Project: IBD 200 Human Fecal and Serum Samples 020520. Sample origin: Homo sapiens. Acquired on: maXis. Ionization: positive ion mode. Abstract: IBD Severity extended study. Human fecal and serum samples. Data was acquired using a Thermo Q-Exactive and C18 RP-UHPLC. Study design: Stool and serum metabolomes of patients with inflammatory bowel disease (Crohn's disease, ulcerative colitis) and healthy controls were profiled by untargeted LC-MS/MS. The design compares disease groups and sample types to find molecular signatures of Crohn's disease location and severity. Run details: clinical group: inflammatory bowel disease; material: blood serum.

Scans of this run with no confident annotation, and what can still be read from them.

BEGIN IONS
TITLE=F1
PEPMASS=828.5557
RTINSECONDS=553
828.5499 100 C46H80NNaO8P+ (precursor)
774.5683 5
771.4849 7
770.4819 30
769.4762 76
647.4920 6
646.4845 23
645.4858 69
624.5016 5 C40H66NO4+
623.5046 9
185.0771 8
184.0733 83
146.9818 20 C2H5NaO4P+
86.0970 11 C5H12N+
END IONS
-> Best ion formula, uncertain: C46H80NNaO8P+.

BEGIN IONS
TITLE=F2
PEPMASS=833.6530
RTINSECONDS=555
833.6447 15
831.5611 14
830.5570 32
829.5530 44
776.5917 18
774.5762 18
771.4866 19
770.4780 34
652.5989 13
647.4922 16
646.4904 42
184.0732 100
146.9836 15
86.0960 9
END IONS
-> Losses from the precursor: C3H9N to 774.5762. Fragments with one fitting formula: 86.0960 C5H12N+.

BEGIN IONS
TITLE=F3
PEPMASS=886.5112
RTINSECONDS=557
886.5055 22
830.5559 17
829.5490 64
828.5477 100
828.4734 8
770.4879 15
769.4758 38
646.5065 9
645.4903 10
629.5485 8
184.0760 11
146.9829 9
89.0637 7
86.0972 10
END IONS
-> Fragments with one fitting formula: 86.0972 C5H12N+.
